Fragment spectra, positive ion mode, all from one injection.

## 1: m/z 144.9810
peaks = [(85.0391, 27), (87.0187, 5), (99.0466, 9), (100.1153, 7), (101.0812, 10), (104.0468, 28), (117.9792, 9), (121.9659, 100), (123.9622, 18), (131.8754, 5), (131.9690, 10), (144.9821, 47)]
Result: Tentative composition C2H7ClO3P+. This scan alone may not settle the call. Much of the strong signal is not assigned to this ion. tR 7.9 min.

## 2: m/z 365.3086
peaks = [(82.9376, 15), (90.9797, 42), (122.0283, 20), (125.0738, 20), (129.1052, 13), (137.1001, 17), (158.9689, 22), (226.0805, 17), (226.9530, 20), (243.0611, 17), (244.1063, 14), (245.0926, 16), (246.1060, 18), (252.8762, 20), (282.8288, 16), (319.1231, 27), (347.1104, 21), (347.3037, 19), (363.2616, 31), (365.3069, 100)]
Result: Tentative composition C21H42NaO3+. Another ion of the same compound would help confirm this. tR 8.0 min.

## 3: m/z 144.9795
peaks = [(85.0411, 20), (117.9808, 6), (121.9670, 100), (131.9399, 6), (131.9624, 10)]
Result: Reads as inorganic or metal-containing ion. This scan alone may not settle the call. tR 8.0 min.

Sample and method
Organism: Homo sapiens
Acquired on: impact
Preparation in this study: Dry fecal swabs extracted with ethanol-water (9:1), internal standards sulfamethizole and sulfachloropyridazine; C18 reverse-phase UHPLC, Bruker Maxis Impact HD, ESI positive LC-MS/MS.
Run details: time: day 0; material: feces; extract: ethanol-water (9:1); clinical group: healthy; method: C18 reverse phase, ESI positive, Maxis Impact HD
Data set: Malawi Legume Study
